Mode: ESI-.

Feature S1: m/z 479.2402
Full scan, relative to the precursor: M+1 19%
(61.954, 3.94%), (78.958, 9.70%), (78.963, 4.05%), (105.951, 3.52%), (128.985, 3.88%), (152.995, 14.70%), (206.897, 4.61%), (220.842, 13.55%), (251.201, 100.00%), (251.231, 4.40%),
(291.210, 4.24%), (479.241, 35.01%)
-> Peaks explained: 291.210 C15H32O3P-, 251.201 C16H27O2-, 152.995 C3H6O5P-, 78.958 O3P-. A weak lead: LPG 16:2, C22H41O9P, [M-H]-. Estimated probability 0.62. Elutes at 8.6 min. CE 40.

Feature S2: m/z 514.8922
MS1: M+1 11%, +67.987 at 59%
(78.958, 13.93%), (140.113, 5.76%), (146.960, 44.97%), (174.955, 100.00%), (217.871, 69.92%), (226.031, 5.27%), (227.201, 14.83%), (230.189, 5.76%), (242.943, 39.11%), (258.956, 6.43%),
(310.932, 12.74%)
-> Reads as inorganic or metal-containing ion. Estimated probability 0.80. Elutes at 8.6 min. CE 40.

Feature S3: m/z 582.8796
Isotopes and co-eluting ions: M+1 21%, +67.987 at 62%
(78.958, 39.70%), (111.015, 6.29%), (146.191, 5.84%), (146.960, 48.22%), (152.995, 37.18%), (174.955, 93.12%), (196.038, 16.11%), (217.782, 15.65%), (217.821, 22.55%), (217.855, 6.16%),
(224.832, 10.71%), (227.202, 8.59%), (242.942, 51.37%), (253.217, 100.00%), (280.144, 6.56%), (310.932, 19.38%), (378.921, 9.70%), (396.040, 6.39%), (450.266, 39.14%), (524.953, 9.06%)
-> Reads as inorganic or metal-containing ion. Estimated probability 0.80. Elutes at 8.6 min. CE 40.

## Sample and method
Organism: Edwardsiella tarda
Acquired on: Agilent 6470A
Medium: M9 minimal medium
Strain: ATCC 15947
Time: 5 h
Treatment: exogenous L-arginine
Material: Bacterial cells
Sample: chromatography: Normal phase; Agilent ZORBAX Eclipse Plus C18 (100 x 2.1 mm, 3.5 µm)
Study: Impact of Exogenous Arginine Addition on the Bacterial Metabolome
